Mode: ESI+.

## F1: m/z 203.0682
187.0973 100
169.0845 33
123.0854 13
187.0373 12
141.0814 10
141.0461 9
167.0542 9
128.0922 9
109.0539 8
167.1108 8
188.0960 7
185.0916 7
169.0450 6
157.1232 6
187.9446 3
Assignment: Best ion formula, uncertain: C10H12NaO3+. This ion alone may not settle the call. Much of the strong signal is not assigned to this ion. RT 2.4 min.

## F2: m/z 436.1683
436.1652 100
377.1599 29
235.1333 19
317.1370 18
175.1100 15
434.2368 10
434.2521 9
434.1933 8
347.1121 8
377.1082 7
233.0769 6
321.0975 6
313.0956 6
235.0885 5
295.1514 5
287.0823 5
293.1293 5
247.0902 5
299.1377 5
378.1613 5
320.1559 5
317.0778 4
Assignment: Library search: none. Tentative formulas, best first: C24H26N3O3S+ (score 0.09, explains 84%). Losses from the precursor: C2H8NO4P to 295.1514. RT 4.2 min.

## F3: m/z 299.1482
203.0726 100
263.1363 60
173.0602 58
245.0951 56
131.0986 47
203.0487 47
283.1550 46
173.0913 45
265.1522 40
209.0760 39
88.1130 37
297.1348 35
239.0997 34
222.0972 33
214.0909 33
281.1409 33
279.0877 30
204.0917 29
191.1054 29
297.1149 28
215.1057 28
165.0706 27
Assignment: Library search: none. Formula: undetermined. Losses from the precursor: H2O to 281.1409. Fragments with one fitting formula: 88.1130 C5H14N+. RT 2.3 min.

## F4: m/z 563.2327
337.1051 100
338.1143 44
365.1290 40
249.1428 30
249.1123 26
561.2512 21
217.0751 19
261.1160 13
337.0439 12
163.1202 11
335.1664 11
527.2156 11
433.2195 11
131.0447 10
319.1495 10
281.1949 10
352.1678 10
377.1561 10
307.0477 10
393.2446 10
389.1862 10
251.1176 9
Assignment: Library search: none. Formula: undetermined. Losses from the precursor: 2 H2O to 527.2156. RT 3.7 min.

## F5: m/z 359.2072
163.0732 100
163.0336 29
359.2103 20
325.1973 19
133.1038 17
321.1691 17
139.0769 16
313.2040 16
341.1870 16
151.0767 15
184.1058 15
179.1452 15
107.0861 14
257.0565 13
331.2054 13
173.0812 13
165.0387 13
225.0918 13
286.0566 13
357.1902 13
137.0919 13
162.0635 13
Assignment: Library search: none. Formula: undetermined. Losses from the precursor: CH2O2 to 313.2040, C6H12O6 to 179.1452. Fragments with one fitting formula: 107.0861 C8H11+. RT 3.9 min.

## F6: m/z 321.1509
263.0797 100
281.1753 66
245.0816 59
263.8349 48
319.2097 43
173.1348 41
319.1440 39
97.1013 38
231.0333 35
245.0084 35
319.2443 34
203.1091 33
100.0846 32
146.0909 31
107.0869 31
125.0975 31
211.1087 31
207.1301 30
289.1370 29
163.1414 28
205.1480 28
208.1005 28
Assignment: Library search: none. Formula: undetermined. Fragments with one fitting formula: 146.0909 C5H12N3O2+, 107.0869 C8H11+, 97.1013 C7H13+. RT 5.2 min.

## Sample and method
Source: Homo sapiens
MS platform: maXis
Sample: clinical group: deceased; treatment: decomposition of donor body outdoors; extract: 80% methanol; material: skin swab; method: reverse phase C18, positive ESI, maXis II
Title: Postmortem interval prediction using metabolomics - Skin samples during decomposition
